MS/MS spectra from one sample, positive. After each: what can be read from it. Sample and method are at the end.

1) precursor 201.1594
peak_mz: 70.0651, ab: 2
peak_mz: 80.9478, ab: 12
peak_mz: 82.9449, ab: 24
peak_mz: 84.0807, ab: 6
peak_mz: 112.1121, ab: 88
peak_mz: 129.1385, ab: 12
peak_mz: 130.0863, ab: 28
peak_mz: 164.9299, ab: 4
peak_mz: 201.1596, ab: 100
Likely formula C10H20N2O2 ([M+H]+, ion C10H21N2O2+). Observed at 36 s.
Structure candidates for C10H20N2O2 [M+H]+, most likely first: 2-(3-pyrrolidin-1-ylpropylamino)propanoic acid, CC(NCCCN1CCCC1)C(=O)O (0.17); 2-(1-pyrrolidin-1-ylpropan-2-ylamino)propanoic acid, CC(CN1CCCC1)NC(C)C(=O)O (0.05); something else (0.78)

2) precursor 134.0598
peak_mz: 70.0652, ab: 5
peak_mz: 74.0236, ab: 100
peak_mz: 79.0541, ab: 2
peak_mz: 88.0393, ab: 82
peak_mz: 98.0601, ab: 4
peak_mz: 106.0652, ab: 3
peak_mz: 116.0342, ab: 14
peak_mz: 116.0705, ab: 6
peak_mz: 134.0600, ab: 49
The ion is C8H8NO+. Some main peaks are unassigned, so the spectrum may be mixed. Observed at 36 s.

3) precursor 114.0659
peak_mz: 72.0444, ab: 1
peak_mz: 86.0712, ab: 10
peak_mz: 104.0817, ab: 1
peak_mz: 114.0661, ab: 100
Likely Creatinine, CN1CC(=O)NC1=N (C4H7N3O, [M+H]+). Observed at 40 s.
Structure candidates, most likely first: Creatinine, CN1CC(=O)NC1=N as [M+H]+ (0.71); Creatine, CN(CC(=O)O)C(=N)N as [M+H-H2O]+ (0.05); something else (0.24)

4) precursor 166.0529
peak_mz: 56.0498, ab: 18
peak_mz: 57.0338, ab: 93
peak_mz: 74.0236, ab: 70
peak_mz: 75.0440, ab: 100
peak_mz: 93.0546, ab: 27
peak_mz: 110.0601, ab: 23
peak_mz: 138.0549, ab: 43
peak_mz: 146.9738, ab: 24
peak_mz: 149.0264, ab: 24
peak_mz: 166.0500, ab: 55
[M+H]+ of C5H11NO3S; best candidate, uncertain: Methionine sulfoxide, C[S+]([O-])CCC(N)C(=O)O. Observed at 41 s.
Structure candidates for C5H11NO3S [M+H]+, most likely first: Methionine sulfoxide, C[S+]([O-])CCC(N)C(=O)O (0.53); something else (0.47)

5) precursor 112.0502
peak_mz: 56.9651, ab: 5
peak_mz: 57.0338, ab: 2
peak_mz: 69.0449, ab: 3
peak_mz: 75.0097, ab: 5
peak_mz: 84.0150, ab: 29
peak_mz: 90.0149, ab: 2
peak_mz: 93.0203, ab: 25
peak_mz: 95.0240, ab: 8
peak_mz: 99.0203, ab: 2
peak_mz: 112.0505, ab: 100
Likely formula C4H5N3O ([M+H]+, ion C4H6N3O+). Observed at 43 s.

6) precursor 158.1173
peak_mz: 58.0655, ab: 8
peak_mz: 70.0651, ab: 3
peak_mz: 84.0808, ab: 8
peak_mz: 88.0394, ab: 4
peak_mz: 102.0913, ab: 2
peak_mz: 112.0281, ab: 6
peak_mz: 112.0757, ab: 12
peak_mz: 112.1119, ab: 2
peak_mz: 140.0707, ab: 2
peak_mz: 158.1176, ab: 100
Likely formula C8H15NO2 ([M+H]+, ion C8H16NO2+). Observed at 43 s.

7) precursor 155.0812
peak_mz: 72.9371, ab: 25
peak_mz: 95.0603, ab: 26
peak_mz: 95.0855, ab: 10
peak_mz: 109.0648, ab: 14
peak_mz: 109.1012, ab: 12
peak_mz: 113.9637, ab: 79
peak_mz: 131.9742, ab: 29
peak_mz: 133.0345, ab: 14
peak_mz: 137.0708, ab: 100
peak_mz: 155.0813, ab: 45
Likely formula C7H10N2O2 ([M+H]+, ion C7H11N2O2+). Observed at 44 s.

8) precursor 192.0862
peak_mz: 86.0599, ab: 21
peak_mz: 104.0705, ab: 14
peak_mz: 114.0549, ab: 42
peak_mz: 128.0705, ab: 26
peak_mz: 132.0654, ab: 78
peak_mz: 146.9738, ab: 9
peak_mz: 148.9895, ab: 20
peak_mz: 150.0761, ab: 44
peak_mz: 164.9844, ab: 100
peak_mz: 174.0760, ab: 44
Likely formula C7H13NO5 ([M+H]+, ion C7H14NO5+). Observed at 54 s.

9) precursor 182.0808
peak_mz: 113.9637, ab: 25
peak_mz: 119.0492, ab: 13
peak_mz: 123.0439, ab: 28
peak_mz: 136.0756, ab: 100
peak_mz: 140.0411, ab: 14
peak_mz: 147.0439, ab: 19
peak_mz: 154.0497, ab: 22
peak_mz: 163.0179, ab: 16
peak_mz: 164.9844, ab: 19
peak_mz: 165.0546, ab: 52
Likely Tyrosine, NC(Cc1ccc(O)cc1)C(=O)O (C9H11NO3, [M+H]+). Observed at 80 s.
Structure candidates for C9H11NO3 [M+H]+, most likely first: Tyrosine, NC(Cc1ccc(O)cc1)C(=O)O (0.76); something else (0.24)

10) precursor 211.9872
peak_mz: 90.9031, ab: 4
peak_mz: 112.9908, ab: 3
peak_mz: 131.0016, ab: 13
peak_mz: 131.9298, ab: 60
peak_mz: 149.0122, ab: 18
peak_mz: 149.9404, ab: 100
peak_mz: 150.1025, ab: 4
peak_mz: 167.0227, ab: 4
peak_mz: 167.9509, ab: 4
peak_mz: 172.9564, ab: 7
Probably not a sample metabolite as such: iron adduct ion, FeC3H11N3O2Cl+. Observed at 123 s.

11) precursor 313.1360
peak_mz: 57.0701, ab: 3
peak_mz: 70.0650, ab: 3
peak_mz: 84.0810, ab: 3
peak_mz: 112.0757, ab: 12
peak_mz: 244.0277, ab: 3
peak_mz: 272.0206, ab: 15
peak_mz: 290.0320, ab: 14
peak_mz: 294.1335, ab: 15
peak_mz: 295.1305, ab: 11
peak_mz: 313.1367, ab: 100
Low-mass fragments fit 112.0757 C6H10NO+, 84.0810 C5H10N+, 57.0701 C4H9+. Possible markers: 84.0810 (lysine or pipecolate immonium). Observed at 125 s.

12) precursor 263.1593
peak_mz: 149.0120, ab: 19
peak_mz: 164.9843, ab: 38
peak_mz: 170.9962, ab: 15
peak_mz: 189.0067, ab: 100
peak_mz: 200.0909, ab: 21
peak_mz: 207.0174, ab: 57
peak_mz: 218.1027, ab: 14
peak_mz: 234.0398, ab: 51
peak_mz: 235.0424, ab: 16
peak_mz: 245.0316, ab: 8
Best ion formula, uncertain: C11H23N2O5+. This ion alone may not settle the call. Some main peaks are unassigned, so the spectrum may be mixed. Observed at 127 s.

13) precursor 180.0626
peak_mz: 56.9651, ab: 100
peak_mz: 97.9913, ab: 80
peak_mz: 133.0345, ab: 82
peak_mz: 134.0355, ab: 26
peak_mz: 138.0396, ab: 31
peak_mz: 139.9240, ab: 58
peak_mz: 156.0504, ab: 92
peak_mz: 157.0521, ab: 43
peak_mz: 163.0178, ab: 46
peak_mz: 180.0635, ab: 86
Best ion formula, uncertain: C7H11NNaO3+. This ion alone may not settle the call. Some main peaks are unassigned, so the spectrum may be mixed. Observed at 130 s.

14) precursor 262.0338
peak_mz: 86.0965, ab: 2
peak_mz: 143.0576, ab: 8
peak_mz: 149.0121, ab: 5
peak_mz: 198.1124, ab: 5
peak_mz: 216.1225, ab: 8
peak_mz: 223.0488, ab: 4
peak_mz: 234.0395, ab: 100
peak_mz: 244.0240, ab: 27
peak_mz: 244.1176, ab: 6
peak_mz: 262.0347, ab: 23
Tentative formulas, best first: C12H8NO6+ (score 0.85, explains 38%). If right, neutral C12H7NO6, [M+H]+. Neutral losses: H2O to 244.0240, CO to 234.0395. Observed at 131 s.

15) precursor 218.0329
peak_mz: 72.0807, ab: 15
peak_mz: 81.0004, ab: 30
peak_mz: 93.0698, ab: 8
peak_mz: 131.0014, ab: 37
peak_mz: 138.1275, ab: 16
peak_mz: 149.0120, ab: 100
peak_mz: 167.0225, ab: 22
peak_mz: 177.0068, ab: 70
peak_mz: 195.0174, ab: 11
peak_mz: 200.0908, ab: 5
Reads as metal adduct ion. Observed at 133 s.

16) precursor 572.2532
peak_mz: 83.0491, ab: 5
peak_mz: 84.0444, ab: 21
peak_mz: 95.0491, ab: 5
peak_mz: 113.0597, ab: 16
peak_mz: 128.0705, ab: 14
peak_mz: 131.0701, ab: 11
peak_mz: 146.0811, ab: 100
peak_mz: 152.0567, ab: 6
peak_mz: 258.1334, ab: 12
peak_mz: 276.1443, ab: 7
Best ion formula, uncertain: C23H42NO15+. Observed at 137 s.

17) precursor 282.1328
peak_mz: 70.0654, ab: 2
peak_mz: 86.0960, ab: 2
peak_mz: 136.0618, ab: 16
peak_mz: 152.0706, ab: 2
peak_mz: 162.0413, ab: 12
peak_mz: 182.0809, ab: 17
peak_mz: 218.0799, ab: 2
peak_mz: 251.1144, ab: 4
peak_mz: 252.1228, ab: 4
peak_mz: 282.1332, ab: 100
Best ion formula, uncertain: C14H20NO5+. A better scan would help confirm this. Observed at 148 s.

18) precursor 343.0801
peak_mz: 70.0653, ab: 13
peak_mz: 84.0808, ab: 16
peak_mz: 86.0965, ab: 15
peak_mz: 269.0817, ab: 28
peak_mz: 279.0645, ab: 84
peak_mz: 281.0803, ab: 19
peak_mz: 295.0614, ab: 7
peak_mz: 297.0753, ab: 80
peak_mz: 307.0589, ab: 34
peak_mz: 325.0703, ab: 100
Neutral losses: H2O to 325.0703, CH2O2 to 297.0753, CH2O2 + H2O to 279.0645, C2H2O3 to 269.0817. Low-mass fragments fit 86.0965 C5H12N+, 84.0808 C5H10N+, 70.0653 C4H8N+. Possible markers: 84.0808 (lysine or pipecolate immonium). Observed at 150 s.

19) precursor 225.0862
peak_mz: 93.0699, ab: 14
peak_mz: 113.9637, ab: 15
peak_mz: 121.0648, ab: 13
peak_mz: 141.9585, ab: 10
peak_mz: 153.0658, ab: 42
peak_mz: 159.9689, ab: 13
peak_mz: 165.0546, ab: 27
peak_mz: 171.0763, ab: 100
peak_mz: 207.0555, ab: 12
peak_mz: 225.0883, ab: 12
Best ion formula, uncertain: C10H13N2O4+. Observed at 152 s.

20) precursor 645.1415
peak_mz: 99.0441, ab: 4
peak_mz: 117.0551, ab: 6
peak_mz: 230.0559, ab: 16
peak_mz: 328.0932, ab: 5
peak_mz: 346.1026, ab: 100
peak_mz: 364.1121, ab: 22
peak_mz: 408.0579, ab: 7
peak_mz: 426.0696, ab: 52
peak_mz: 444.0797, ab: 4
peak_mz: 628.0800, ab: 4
Likely CC(OP(=O)(O)OCC(O)C(O)C(O)Cn1c2nc(=O)[nH]c(=O)c-2cc2ccc(O)cc21)C(=O)NC(CCC(=O)O)C(=O)O (C24H29N4O15P, [M+H]+). Observed at 167 s.
Structure candidates for C24H29N4O15P [M+H]+, most likely first: CC(OP(=O)(O)OCC(O)C(O)C(O)Cn1c2nc(=O)[nH]c(=O)c-2cc2ccc(O)cc21)C(=O)NC(CCC(=O)O)C(=O)O (0.74); something else (0.26)

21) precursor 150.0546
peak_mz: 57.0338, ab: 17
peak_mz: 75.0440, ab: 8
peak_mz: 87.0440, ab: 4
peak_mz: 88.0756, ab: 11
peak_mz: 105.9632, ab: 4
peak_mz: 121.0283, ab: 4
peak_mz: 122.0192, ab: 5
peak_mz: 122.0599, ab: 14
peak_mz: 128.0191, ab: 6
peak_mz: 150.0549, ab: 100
Best ion formula, uncertain: C8H8NO2+. Observed at 170 s.

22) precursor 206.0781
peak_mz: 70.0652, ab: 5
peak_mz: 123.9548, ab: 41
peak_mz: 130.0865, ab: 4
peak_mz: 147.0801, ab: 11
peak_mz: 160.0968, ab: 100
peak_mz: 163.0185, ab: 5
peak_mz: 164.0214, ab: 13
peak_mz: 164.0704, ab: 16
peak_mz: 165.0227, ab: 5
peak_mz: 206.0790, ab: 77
The ion is C9H13NNaO3+. This ion alone may not settle the call. Some main peaks are unassigned, so the spectrum may be mixed. Observed at 178 s.

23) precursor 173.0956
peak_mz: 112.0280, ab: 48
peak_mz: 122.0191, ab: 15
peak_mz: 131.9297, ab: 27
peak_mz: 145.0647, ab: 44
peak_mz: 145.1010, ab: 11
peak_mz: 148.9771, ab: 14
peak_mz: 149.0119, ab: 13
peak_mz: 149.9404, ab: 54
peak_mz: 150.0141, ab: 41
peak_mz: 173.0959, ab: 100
The ion is C12H13O+. A better scan would help confirm this. Some main peaks are unassigned, so the spectrum may be mixed. Observed at 178 s.

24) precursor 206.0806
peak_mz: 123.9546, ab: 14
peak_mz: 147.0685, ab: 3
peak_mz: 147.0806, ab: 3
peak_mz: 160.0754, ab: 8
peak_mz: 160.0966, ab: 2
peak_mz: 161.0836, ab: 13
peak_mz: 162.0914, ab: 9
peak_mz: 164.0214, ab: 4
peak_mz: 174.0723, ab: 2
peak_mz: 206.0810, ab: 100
Likely formula C11H11NO3 ([M+H]+, ion C11H12NO3+). Observed at 187 s.

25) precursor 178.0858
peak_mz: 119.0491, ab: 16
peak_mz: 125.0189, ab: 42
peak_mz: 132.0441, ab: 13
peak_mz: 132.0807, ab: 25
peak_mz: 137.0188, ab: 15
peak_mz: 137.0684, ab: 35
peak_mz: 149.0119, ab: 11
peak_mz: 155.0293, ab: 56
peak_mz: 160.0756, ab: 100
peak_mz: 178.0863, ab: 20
Likely formula C10H11NO2 ([M+H]+, ion C10H12NO2+). Observed at 195 s.

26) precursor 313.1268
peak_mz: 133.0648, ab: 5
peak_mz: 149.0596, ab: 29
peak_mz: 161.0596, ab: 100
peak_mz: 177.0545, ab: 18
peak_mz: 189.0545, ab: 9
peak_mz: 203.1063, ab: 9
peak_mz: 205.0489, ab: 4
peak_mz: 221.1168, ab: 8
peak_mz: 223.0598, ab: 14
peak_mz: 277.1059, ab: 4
Likely formula C15H20O7 ([M+H]+, ion C15H21O7+). Observed at 197 s.

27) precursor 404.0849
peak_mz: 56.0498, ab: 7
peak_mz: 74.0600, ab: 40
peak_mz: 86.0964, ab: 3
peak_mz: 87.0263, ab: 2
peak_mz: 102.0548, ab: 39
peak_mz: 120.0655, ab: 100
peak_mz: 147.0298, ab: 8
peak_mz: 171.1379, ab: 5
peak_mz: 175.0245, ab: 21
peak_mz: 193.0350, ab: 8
Low-mass fragments fit 120.0655 C4H10NO3+, 102.0548 C4H8NO2+, 74.0600 C3H8NO+. Observed at 206 s.

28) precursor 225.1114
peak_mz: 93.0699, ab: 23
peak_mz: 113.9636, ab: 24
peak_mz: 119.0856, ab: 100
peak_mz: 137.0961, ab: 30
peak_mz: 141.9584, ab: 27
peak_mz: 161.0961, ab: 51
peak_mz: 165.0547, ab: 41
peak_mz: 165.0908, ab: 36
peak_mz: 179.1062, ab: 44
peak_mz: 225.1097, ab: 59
Neutral losses: CH2O2 to 179.1062, C2H4O2 to 165.0908, CH2O2 + H2O to 161.0961, C5H8O4 to 93.0699. Low-mass fragments fit 137.0961 C9H13O+, 119.0856 C9H11+, 93.0699 C7H9+. Observed at 207 s.

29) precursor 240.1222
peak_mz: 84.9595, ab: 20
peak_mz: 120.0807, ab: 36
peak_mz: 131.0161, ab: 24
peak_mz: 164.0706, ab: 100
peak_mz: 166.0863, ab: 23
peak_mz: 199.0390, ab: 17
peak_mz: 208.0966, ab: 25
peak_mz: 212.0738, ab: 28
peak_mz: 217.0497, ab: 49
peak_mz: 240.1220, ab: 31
Likely formula C12H17NO4 ([M+H]+, ion C12H18NO4+). Observed at 226 s.

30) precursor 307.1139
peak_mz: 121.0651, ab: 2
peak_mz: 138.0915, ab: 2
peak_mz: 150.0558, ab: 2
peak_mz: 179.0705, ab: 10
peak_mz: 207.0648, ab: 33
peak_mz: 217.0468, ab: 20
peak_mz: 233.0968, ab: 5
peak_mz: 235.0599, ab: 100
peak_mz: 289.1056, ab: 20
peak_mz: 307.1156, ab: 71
Tentative formulas, best first: C14H20NaO6+ (score 0.68, explains 74%). If right, neutral C14H20O6, [M+Na]+. Neutral losses: H2O to 289.1056. Observed at 243 s.

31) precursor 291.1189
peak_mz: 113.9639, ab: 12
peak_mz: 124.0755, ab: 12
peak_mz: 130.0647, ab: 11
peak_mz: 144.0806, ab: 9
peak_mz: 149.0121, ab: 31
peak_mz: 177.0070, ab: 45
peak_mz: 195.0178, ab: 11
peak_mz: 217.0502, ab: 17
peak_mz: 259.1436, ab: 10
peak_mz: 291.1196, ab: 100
Best ion formula, uncertain: C14H20NaO5+. The call may need more than this one scan. Some main peaks are unassigned, so the spectrum may be mixed. Observed at 247 s.

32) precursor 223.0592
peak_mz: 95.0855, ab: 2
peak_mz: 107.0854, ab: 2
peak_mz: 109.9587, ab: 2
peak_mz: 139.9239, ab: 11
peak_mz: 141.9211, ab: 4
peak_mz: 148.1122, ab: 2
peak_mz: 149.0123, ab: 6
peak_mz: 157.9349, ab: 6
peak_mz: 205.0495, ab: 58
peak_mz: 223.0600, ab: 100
Likely formula C11H10O5 ([M+H]+, ion C11H11O5+). Observed at 253 s.

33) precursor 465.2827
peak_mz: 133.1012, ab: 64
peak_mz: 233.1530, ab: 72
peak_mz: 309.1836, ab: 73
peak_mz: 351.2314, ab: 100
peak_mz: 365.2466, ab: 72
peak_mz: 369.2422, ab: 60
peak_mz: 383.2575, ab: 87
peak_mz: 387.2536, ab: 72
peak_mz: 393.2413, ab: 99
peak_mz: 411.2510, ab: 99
Likely formula C26H40O7 ([M+H]+, ion C26H41O7+). Observed at 257 s.

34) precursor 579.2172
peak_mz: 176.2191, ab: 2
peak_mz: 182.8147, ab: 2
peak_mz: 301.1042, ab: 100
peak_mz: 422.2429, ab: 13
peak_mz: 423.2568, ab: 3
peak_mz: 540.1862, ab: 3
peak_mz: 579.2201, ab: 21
Best ion formula, uncertain: C30H36NaO10+. Observed at 281 s.

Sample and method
Sample origin: Pan troglodytes
Instrument: Q Exactive
Study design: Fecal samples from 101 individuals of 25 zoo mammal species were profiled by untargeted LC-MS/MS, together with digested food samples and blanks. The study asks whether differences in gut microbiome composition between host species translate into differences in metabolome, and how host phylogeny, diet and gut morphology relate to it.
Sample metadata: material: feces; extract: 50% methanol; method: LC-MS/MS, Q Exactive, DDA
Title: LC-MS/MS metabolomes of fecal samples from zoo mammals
